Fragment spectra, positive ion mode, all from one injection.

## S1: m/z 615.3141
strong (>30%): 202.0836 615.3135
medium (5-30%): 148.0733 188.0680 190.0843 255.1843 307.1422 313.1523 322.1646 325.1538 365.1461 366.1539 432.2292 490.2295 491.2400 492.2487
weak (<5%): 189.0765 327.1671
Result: Tentatively Urobilinogen, CCC1=C(C)C(Cc2[nH]c(Cc3[nH]c(CC4NC(=O)C(C)=C4CC)c(C)c3CCC(=O)O)c(CCC(=O)O)c2C)NC1=O (C33H44N4O6, [M+Na]+). Confidence 0.66. Retention 3.1 min.
Chance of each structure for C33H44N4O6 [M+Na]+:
  0.66 Urobilinogen, CCC1=C(C)C(Cc2[nH]c(Cc3[nH]c(CC4NC(=O)C(C)=C4CC)c(C)c3CCC(=O)O)c(CCC(=O)O)c2C)NC1=O
  0.08 CCC1=C(C)C(Cc2[nH]c(Cc3[nH]c(CC4NC(=O)C(CC)=C4C)c(C)c3CCC(=O)O)c(CCC(=O)O)c2C)NC1=O
  0.26 not listed
Peaks:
  m/z 148.0733 C7H11NNaO+
  m/z 188.0680 C9H11NNaO2+
  m/z 190.0843 C9H13NNaO2+
  m/z 202.0836 C10H13NNaO2+
  m/z 307.1422 C17H20N2NaO2+
  m/z 313.1523 C16H22N2NaO3+
  m/z 322.1646 C17H24NO5+
  m/z 325.1538 C19H21N2O3+
  m/z 490.2295 C26H33N3NaO5+
  m/z 491.2400 C28H36NaO6+
  m/z 492.2487 C28H34N3O5+
  m/z 615.3135 C33H44N4NaO6+ precursor

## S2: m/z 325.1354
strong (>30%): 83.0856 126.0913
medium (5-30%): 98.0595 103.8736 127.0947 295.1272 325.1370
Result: Ranked ion formulas (unconfirmed): C10H21N4O8+, score 0.58. Top candidate: [M+H]+ of C10H20N4O8. Assuming C10H21N4O8+: assigned ions: 126.0913 C7H12NO+, 98.0595 C5H8NO+, 83.0856 C6H11+. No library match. Retention 3.1 min.

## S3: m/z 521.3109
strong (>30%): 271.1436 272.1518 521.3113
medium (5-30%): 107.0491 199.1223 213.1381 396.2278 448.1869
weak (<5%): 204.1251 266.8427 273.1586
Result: Low-mass fragments fit 107.0491 C7H7O+. Ranked ion formulas (unconfirmed): C26H47N2NaO5P+, score 0.22. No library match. Retention 3.1 min.

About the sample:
The study covers: Homo sapiens, Solanum lycopersicum
MS platform: Q Exactive
Material: mixture of extracts
Method: C18-polar chromatography, positive mode, Q Exactive
Extract: 70/30 methanol/water, SPE
Group: mixture percent fecal 1_fecal 2_tomato_serum: 0_75_0_25
Project: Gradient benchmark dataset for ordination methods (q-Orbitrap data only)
